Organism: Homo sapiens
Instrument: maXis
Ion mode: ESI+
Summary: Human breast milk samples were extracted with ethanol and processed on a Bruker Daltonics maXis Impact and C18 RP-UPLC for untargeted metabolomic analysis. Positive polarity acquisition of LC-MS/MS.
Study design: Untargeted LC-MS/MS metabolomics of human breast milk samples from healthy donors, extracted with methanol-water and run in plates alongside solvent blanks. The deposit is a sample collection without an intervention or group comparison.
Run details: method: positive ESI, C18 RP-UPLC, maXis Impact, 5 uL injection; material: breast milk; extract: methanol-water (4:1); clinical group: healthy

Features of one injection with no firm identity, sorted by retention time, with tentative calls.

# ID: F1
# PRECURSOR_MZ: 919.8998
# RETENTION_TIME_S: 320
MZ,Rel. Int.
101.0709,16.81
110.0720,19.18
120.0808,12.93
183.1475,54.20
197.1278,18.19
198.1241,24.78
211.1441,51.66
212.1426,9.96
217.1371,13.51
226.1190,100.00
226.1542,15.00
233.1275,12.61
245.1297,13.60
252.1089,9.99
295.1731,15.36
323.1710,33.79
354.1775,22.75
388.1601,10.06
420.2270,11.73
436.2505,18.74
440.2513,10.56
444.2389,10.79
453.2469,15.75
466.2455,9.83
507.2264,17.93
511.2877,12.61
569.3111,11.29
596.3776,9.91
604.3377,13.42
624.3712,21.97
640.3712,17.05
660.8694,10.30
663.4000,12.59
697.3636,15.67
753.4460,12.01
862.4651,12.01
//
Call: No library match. Formula: undetermined. By mass alone: 120.0808 C8H10N+, 101.0709 C4H9N2O+.

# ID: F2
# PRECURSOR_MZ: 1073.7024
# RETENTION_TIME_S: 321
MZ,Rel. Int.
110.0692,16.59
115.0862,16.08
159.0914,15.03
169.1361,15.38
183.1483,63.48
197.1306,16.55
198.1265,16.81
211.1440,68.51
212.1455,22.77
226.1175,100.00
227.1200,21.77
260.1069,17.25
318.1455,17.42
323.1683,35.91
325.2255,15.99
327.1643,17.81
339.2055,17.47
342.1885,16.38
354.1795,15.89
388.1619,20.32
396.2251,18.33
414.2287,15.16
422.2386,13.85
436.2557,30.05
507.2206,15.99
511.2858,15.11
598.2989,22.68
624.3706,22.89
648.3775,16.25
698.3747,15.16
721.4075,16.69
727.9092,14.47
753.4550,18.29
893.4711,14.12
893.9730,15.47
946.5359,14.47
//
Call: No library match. Formula: undetermined. By mass alone: 159.0914 C10H11N2+, 115.0862 C5H11N2O+.

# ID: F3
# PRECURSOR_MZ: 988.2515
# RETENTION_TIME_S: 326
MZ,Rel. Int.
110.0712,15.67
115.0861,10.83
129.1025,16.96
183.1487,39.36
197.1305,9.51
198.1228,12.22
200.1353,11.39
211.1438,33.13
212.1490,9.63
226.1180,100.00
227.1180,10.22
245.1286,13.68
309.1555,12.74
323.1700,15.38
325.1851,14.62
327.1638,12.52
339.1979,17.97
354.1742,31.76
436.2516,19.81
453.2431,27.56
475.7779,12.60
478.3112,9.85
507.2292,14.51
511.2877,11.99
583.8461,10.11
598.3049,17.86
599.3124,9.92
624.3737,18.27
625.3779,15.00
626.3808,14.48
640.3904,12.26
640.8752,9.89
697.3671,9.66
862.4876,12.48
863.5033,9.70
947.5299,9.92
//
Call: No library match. Formula: undetermined. By mass alone: 129.1025 C6H13N2O+, 115.0861 C5H11N2O+, 110.0712 C5H8N3+.

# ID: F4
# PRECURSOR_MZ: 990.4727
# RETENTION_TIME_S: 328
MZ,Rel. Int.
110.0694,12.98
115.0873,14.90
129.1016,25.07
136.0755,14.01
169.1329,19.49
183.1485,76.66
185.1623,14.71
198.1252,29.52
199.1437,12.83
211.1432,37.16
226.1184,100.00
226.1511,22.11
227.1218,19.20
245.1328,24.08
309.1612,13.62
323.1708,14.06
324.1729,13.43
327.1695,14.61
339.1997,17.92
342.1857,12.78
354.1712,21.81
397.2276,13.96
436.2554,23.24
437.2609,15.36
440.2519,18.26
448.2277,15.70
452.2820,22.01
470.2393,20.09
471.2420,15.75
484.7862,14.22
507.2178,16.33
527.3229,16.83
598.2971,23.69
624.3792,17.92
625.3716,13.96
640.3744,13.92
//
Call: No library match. Formula: undetermined. By mass alone: 115.0873 C5H11N2O+.
